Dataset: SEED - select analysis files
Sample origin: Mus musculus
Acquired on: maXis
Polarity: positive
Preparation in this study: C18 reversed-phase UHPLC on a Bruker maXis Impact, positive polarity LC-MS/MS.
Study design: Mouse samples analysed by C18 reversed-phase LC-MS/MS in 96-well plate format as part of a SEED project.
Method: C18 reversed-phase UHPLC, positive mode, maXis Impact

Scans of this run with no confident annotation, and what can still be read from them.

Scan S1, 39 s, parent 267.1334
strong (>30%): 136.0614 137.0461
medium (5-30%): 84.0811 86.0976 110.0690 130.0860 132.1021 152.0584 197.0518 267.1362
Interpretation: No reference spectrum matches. No confident formula. Low-mass fragments fit 132.1021 C6H14NO2+, 84.0811 C5H10N+.

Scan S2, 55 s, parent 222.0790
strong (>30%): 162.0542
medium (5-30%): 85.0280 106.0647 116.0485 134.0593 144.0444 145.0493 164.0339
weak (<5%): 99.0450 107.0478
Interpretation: Tentative composition C8H16NO4S+. The call may need more than this one scan. Some main peaks are unassigned, so the spectrum may be mixed.

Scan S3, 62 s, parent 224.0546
strong (>30%): 162.0542 [C9H8NO2+ (CH2O3 lost)]
medium (5-30%): 116.0485 [C8H6N+ (C2H4O5 lost)] 134.0591 [C8H8NO+ (C2H2O4 lost)] 144.0448 [C9H6NO+ (CH4O4 lost)] 163.0584 164.0340 [C8H6NO3+ (C2H4O2 lost)]
weak (<5%): 85.0300 106.0655 107.0491 145.0479
Interpretation: C10H10NO5+; most likely C10H9NO5 as [M+H]+. No structure assigned.
Ranked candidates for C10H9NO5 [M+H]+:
0.45 2,3-dihydro-3,5-dihydroxy-2-oxo-3-indoleacetic acid, O=C(O)CC1(O)C(=O)Nc2ccc(O)cc21
0.55 other

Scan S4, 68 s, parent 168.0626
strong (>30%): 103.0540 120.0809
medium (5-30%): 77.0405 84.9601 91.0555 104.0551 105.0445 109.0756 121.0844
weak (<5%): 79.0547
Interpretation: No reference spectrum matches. No confident formula.

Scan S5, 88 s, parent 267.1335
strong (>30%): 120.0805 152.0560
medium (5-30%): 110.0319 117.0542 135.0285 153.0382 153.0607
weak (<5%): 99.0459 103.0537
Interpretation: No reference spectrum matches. No confident formula. Low-mass fragments fit 120.0805 C8H10N+, 117.0542 C5H9O3+.

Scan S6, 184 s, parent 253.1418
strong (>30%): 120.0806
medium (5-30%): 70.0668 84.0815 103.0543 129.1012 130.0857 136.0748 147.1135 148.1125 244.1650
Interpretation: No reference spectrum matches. No confident formula. Low-mass fragments fit 148.1125 C10H14N+, 120.0806 C8H10N+, 103.0543 C8H7+, 84.0815 C5H10N+.

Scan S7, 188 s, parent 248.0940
strong (>30%): 107.0491 [C7H7O+ (C3H11NO3S lost)]
medium (5-30%): 79.0542 [C6H7+ (C4H11NO4S lost)] 83.0501 95.0498 [C6H7O+ (C4H11NO3S lost)] 105.0441 108.0525 110.0712 111.0433 [C6H7O2+ (C4H11NO2S lost)] 135.0432 [C8H7O2+ (C2H11NO2S lost)] 153.0541 [C8H9O3+ (C2H9NOS lost)]
Interpretation: Tentative composition C10H18NO4S+.

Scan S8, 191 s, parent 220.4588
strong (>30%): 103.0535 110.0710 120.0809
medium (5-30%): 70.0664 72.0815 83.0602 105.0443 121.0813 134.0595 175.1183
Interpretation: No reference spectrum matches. No confident formula.

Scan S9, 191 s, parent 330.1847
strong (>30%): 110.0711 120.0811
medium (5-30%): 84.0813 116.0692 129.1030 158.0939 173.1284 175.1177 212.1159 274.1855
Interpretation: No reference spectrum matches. No confident formula. Low-mass fragments fit 120.0811 C8H10N+, 84.0813 C5H10N+.

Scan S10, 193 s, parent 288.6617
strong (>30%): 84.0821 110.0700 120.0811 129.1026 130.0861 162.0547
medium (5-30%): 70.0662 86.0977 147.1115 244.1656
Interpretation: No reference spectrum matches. No confident formula.

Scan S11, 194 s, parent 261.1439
strong (>30%): 84.0449 [C4H6NO+ (C7H15NO4 lost)] 86.0980
medium (5-30%): 84.0818 130.0652 [C9H8N+ (C2H13NO5 lost)] 132.0805 [C9H10N+ (C2H11NO5 lost)] 132.1010 [C6H14NO2+ (C5H7NO3 lost)] 136.0773 142.0490 [C6H8NO3+ (C5H13NO2 lost)] 144.0811 [C10H10N+ (CH11NO5 lost)] 198.1105
Interpretation: Tentatively gamma-Glutamylleucine, CC(C)CC(NC(=O)CCC(N)C(=O)O)C(=O)O or a related isomer (C11H20N2O5, [M+H]+). Likely class: Carboxylic acids and derivatives.
Ranked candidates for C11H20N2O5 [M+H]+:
0.18 gamma-Glutamylleucine, CC(C)CC(NC(=O)CCC(N)C(=O)O)C(=O)O
0.15 CC(C)CC(NC(CCC(N)=O)C(=O)O)C(=O)O
0.04 gamma-Glu-Ile, CCC(C)C(NC(=O)CCC(N)C(=O)O)C(=O)O
0.63 other

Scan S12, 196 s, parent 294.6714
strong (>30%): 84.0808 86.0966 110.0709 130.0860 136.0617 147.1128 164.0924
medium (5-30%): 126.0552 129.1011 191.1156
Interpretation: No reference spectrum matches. No confident formula. Low-mass fragments fit 86.0966 C5H12N+, 84.0808 C5H10N+.

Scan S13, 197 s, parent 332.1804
strong (>30%): 84.0453 86.0964 [C5H12N+] 102.0550 [C4H8NO2+] 110.0710 [C5H8N3+] 120.0808 [C8H10N+] 132.1010 [C6H14NO2+] 155.0808 [C7H11N2O2+ (C7H15NO4 lost)] 173.0918 [C7H13N2O3+ (C7H13NO3 lost)] 217.1187 [C9H17N2O4+ (C5H9NO2 lost)]
medium (5-30%): 197.1290 [C10H17N2O2+ (C4H9NO4 lost)]
Interpretation: C14H26N3O6+; most likely C14H25N3O6 as [M+H]+. No structure assigned.

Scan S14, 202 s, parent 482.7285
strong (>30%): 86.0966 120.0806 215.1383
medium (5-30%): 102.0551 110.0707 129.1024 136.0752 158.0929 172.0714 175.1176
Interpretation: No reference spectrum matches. No confident formula. Low-mass fragments fit 129.1024 C6H13N2O+, 120.0806 C8H10N+, 110.0707 C5H8N3+, 102.0551 C4H8NO2+, 86.0966 C5H12N+.

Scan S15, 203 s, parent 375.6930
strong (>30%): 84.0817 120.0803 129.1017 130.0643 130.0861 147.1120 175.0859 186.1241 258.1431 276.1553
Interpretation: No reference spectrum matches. No confident formula. Low-mass fragments fit 147.1120 C6H15N2O2+, 130.0643 C9H8N+, 120.0803 C8H10N+.
